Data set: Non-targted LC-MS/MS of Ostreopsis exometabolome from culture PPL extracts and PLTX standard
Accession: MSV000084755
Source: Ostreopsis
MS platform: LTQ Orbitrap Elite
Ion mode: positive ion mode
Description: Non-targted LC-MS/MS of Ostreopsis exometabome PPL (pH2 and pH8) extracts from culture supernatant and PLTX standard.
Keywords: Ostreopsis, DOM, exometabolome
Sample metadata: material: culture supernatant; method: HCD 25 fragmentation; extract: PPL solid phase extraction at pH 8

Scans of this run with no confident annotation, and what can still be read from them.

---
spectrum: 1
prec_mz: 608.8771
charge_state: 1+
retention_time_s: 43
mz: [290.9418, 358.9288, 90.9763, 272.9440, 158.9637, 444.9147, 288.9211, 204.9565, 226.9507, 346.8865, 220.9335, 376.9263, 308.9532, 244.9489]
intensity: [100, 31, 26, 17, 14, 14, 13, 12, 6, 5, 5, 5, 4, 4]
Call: Reads as inorganic or metal-containing ion.

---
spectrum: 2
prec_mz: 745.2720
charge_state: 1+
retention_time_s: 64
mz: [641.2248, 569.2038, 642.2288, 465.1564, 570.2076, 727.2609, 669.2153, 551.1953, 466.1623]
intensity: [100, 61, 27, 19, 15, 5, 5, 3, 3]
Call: Formula candidates: C38H41N4O12+ 0.20.

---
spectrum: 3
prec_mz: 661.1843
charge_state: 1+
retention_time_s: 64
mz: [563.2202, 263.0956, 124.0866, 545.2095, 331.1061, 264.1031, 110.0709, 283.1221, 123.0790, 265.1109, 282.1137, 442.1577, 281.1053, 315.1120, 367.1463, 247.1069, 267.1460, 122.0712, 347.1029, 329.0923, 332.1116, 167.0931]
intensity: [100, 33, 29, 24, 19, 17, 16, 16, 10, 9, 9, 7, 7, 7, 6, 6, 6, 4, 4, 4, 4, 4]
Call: By mass alone: 124.0866 C6H10N3+, 110.0709 C5H8N3+.

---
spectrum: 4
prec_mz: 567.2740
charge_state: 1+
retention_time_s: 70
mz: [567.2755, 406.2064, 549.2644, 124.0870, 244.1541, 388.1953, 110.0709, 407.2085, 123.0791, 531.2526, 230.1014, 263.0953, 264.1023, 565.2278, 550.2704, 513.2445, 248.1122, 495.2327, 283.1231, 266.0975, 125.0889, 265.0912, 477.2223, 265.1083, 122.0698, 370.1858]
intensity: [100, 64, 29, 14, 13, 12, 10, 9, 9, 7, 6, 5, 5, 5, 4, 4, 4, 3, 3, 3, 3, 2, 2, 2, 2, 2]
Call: Neutral losses: H2O to 549.2644, 2 H2O to 531.2526. By mass alone: 110.0709 C5H8N3+.

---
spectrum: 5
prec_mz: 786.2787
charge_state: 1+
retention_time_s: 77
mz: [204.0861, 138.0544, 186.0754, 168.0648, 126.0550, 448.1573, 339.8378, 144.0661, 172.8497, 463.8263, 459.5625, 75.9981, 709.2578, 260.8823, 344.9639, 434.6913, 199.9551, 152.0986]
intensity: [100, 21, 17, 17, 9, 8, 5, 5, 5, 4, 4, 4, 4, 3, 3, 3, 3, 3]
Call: By mass alone: 144.0661 C6H10NO3+, 126.0550 C6H8NO2+.

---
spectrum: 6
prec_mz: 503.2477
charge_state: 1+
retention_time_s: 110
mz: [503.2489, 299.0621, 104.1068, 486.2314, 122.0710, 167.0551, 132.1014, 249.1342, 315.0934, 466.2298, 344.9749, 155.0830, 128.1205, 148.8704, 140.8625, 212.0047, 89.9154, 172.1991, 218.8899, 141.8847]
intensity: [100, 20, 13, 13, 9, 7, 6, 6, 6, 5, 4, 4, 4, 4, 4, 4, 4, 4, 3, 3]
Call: By mass alone: 122.0710 C6H8N3+, 104.1068 C5H14NO+.

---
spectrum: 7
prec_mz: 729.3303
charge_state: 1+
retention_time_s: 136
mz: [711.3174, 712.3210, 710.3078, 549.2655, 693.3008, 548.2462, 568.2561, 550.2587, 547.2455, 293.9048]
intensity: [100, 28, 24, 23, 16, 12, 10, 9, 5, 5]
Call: Neutral losses: H2O to 711.3174, C6H12O6 to 549.2655.

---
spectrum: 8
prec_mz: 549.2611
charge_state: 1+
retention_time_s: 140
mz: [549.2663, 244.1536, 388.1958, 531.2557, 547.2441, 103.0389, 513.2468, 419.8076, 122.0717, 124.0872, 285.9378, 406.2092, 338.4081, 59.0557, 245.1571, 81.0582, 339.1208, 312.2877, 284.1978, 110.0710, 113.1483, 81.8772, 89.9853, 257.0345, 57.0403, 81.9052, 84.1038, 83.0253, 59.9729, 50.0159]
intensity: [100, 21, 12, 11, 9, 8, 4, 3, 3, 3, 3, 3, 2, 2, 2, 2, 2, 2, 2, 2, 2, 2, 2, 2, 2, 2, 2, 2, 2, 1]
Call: By mass alone: 110.0710 C5H8N3+, 103.0389 C4H7O3+.

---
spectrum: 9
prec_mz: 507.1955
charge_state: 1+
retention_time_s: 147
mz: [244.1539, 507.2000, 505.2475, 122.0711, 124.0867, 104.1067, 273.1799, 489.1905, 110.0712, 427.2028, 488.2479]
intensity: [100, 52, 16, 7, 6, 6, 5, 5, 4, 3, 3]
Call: By mass alone: 124.0867 C6H10N3+, 122.0711 C6H8N3+, 104.1067 C5H14NO+.

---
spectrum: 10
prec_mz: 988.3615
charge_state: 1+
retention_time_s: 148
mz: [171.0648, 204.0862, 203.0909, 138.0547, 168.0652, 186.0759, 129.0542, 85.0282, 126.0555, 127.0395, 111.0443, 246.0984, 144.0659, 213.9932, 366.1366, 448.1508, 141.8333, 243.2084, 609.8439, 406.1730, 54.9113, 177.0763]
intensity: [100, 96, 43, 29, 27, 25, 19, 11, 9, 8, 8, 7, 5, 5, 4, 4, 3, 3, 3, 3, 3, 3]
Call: By mass alone: 138.0547 C7H8NO2+, 127.0395 C6H7O3+, 126.0555 C6H8NO2+, 111.0443 C6H7O2+, 85.0282 C4H5O2+.

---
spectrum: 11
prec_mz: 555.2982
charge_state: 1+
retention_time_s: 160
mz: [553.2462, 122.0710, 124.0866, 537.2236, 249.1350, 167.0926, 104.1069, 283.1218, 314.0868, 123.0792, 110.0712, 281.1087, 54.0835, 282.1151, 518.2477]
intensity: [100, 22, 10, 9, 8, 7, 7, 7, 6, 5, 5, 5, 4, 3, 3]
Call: By mass alone: 124.0866 C6H10N3+, 122.0710 C6H8N3+, 104.1069 C5H14NO+.

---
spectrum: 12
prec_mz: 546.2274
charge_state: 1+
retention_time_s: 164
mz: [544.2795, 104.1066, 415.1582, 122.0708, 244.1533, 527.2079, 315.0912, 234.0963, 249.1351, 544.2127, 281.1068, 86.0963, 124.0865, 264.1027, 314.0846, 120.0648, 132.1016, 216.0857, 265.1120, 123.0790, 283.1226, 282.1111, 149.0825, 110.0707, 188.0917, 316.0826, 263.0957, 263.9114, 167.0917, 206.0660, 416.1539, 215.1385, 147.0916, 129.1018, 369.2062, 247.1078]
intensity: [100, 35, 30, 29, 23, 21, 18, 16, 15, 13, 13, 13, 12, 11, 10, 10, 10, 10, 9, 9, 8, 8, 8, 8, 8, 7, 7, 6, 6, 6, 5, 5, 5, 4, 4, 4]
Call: By mass alone: 124.0865 C6H10N3+, 122.0708 C6H8N3+, 120.0648 C4H10NO3+, 110.0707 C5H8N3+, 104.1066 C5H14NO+, 86.0963 C5H12N+.

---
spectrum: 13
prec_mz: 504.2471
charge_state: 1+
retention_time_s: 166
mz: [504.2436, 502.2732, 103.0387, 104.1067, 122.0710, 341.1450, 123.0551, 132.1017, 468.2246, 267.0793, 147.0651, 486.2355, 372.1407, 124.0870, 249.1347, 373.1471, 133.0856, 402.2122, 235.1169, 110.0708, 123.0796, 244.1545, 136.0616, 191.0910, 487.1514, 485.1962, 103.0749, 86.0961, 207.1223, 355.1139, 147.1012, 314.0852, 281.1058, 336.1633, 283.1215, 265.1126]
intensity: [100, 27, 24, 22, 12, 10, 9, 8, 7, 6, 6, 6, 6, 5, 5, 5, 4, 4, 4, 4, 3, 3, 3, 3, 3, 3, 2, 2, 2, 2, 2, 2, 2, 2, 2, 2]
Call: Neutral losses: H2O to 486.2355, 2 H2O to 468.2246. By mass alone: 147.1012 C7H15O3+, 132.1017 C6H14NO2+, 123.0551 C6H7N2O+, 122.0710 C6H8N3+, 110.0708 C5H8N3+, 104.1067 C5H14NO+, 103.0387 C4H7O3+, 86.0961 C5H12N+.

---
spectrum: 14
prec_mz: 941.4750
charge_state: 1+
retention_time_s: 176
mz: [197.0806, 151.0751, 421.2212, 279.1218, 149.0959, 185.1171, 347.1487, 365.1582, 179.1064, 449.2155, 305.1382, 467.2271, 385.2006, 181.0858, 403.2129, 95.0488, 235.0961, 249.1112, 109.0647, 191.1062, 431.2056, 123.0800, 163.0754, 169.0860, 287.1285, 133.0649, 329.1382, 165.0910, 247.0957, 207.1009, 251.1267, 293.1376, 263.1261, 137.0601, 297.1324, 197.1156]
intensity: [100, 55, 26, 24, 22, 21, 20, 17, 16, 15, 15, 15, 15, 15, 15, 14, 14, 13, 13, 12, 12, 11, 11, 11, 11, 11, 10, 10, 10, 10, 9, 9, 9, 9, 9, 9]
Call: By mass alone: 149.0959 C10H13O+, 137.0601 C8H9O2+, 109.0647 C7H9O+.

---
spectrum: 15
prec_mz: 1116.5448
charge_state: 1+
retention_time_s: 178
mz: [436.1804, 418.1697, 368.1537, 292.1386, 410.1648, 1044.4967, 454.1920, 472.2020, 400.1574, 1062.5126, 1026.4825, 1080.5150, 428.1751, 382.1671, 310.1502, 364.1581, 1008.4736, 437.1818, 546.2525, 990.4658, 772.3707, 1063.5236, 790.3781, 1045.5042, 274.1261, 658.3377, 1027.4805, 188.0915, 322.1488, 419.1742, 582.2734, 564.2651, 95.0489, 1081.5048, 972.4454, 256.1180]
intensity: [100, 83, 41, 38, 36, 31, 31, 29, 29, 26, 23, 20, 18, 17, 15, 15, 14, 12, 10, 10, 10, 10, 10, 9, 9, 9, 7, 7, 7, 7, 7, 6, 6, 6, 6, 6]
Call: Best ion formula, uncertain: C47H78N11O20+. Another ion of the same compound would help confirm this.
Fragment ions: 95.0489 C6H7O+ | 188.0915 C8H14NO4+ | 274.1261 C8H16N7O4+ | 1027.4805 C45H71N8O19+ (loss of C2H7N3O) | 1045.5042 C44H73N10O19+ (loss of C3H5NO) | 1062.5126 C47H72N11O17+ (loss of 3 H2O) | 1063.5236 C45H77N9O20+• | 1080.5150 C47H74N11O18+ (loss of 2 H2O) | 1081.5048 C47H73N10O19+ (loss of H2O + NH3)

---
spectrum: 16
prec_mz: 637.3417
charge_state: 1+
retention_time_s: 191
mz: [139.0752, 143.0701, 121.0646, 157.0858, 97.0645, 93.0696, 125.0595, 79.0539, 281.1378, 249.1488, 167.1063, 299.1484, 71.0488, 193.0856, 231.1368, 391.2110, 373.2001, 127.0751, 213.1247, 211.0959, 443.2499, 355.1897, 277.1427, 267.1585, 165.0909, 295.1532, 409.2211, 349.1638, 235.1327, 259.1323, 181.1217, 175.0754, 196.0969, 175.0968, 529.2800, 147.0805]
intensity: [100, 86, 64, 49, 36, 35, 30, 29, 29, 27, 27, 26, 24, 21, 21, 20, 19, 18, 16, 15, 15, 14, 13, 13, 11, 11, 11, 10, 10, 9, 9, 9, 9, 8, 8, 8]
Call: By mass alone: 157.0858 C8H13O3+, 143.0701 C7H11O3+, 127.0751 C7H11O2+, 125.0595 C7H9O2+, 121.0646 C8H9O+, 93.0696 C7H9+, 79.0539 C6H7+. Formula candidates: C34H55O7P2+ 0.41.
